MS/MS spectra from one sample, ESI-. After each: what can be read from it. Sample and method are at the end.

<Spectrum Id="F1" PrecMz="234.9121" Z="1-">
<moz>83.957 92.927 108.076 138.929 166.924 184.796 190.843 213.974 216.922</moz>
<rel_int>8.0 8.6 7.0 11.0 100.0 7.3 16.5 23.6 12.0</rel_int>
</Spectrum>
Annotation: Reads as inorganic or metal-containing ion. Confidence 0.80. RT = 316 s Collision energy 25.

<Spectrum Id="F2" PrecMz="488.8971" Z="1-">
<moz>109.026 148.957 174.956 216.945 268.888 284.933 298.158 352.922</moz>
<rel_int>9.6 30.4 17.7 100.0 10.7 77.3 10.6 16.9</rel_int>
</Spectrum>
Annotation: Reads as inorganic or metal-containing ion. Confidence 0.80. RT = 316 s Collision energy 25.

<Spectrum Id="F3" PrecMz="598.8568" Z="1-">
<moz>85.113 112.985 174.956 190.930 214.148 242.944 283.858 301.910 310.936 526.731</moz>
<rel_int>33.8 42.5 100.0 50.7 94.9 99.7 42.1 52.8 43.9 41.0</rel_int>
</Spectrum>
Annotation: Reads as inorganic or metal-containing ion. Confidence 0.65. RT = 317 s Collision energy 25.

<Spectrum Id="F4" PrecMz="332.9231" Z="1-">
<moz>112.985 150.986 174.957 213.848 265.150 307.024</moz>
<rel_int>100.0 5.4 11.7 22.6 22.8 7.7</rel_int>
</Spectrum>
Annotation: Reads as inorganic or metal-containing ion. A better scan would help confirm this. Confidence 0.78. RT = 317 s Collision energy 25.

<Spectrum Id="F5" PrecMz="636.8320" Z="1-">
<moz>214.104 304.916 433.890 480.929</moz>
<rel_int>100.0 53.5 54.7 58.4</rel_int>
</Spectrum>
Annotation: Reads as inorganic or metal-containing ion. Confidence 0.65. RT = 317 s Collision energy 25.

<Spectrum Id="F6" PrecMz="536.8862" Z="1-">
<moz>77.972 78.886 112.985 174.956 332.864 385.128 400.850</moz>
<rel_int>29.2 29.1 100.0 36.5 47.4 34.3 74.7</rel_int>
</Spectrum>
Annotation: Reads as inorganic or metal-containing ion. Confidence 0.80. RT = 317 s Collision energy 25.

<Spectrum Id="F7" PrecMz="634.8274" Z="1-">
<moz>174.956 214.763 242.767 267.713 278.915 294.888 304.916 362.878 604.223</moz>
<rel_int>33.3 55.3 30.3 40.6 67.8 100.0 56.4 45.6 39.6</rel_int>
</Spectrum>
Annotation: Reads as inorganic or metal-containing ion. Confidence 0.80. RT = 318 s Collision energy 25.

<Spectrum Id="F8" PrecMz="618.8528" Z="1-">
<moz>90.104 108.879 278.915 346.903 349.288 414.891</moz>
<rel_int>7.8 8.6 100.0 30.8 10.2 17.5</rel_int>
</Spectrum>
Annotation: Reads as inorganic or metal-containing ion. Confidence 0.80. RT = 319 s Collision energy 25.

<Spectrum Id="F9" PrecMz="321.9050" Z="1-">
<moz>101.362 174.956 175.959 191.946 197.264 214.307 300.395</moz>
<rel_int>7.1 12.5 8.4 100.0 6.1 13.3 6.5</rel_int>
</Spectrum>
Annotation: Reads as inorganic or metal-containing ion. Confidence 0.80. RT = 320 s Collision energy 25.

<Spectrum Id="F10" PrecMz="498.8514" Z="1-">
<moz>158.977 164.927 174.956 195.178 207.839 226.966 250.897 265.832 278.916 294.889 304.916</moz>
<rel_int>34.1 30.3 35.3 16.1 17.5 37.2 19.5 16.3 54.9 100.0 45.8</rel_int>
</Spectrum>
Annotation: Reads as inorganic or metal-containing ion. Confidence 0.80. RT = 320 s Collision energy 25.

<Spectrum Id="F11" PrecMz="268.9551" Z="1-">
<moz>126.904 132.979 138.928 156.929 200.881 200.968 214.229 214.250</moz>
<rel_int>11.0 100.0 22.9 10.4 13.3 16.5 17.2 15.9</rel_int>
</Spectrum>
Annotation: Reads as inorganic or metal-containing ion. Confidence 0.80. RT = 321 s Collision energy 25.

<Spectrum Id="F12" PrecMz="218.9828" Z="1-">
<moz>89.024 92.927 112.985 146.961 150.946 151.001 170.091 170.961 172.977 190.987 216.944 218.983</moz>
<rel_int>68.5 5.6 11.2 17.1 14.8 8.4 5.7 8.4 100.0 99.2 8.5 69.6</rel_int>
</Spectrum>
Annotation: Reads as inorganic or metal-containing ion. Confidence 0.80. RT = 321 s Collision energy 25.

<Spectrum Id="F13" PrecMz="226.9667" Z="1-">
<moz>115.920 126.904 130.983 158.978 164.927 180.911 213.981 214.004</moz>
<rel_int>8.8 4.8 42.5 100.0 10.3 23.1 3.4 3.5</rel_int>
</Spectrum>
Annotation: Reads as inorganic or metal-containing ion. Confidence 0.80. RT = 321 s Collision energy 25.

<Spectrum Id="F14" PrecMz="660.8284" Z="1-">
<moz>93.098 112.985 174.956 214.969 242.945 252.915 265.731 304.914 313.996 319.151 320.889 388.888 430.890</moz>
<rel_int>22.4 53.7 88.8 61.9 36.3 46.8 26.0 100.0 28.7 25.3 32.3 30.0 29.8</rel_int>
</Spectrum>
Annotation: Reads as inorganic or metal-containing ion. Confidence 0.80. RT = 322 s Collision energy 25.

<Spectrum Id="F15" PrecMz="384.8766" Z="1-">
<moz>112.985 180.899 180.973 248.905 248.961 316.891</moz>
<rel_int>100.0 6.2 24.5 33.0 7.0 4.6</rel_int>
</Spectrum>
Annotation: Reads as inorganic or metal-containing ion. Confidence 0.80. The spectrum may be mixed. RT = 322 s Collision energy 25.

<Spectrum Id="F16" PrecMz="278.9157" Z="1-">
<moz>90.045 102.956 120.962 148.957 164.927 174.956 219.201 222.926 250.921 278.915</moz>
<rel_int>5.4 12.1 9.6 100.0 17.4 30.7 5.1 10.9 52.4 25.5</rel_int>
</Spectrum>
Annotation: Reads as inorganic or metal-containing ion. Confidence 0.80. RT = 323 s Collision energy 25.

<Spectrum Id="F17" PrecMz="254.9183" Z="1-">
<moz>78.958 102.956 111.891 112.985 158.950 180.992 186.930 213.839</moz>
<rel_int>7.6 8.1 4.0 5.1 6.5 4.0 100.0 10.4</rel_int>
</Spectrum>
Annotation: Reads as inorganic or metal-containing ion. Confidence 0.80. RT = 324 s Collision energy 25.

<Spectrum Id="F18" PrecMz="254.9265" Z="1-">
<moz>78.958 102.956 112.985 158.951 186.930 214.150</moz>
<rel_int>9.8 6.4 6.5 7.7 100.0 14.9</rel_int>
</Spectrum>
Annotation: Reads as inorganic or metal-containing ion. Confidence 0.80. The spectrum may be mixed. RT = 324 s Collision energy 25.

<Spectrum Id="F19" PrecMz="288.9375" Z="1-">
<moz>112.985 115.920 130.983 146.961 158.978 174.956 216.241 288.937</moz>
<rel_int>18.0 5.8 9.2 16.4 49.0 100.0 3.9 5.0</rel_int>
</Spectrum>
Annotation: Reads as inorganic or metal-containing ion. Confidence 0.80. RT = 325 s Collision energy 25.

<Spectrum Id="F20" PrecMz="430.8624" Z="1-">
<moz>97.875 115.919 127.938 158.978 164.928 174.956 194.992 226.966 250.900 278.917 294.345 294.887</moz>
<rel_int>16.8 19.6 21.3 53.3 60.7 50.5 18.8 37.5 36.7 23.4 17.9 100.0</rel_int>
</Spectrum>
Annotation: Reads as inorganic or metal-containing ion. Confidence 0.80. RT = 325 s Collision energy 25.

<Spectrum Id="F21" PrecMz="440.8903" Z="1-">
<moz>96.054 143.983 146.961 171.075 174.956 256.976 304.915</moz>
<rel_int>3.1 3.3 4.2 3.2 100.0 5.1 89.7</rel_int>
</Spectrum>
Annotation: Reads as inorganic or metal-containing ion. A better scan would help confirm this. Confidence 0.78. RT = 326 s Collision energy 25.

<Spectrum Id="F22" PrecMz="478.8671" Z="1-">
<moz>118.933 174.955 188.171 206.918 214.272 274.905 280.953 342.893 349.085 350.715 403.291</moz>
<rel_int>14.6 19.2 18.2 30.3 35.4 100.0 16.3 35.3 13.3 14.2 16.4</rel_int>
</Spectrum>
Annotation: Reads as inorganic or metal-containing ion. Confidence 0.65. RT = 327 s Collision energy 25.

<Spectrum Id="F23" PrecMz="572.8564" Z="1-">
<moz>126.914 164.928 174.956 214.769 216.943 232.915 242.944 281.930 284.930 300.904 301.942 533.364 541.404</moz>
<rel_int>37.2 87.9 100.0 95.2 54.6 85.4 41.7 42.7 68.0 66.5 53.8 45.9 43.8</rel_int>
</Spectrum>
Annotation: Reads as inorganic or metal-containing ion. Confidence 0.80. RT = 327 s Collision energy 25.

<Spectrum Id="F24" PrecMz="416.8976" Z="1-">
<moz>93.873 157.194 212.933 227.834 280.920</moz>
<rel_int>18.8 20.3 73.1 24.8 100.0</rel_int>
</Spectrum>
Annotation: Reads as inorganic or metal-containing ion. Confidence 0.65. RT = 327 s Collision energy 25.

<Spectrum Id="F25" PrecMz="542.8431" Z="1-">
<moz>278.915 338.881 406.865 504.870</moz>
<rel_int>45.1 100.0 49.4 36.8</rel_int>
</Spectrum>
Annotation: Reads as inorganic or metal-containing ion. Confidence 0.65. RT = 328 s Collision energy 25.

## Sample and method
Organism: Homo sapiens
Instrument: ABI Sciex 6600 TripleTOF
Preparation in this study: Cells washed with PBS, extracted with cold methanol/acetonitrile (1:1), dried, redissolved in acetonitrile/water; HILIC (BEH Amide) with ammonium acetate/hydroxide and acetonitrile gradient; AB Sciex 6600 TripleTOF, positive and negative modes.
Genotype: circLARP2 knockout
Strain: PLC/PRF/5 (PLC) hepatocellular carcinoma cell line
Material: Cultured cells
Sample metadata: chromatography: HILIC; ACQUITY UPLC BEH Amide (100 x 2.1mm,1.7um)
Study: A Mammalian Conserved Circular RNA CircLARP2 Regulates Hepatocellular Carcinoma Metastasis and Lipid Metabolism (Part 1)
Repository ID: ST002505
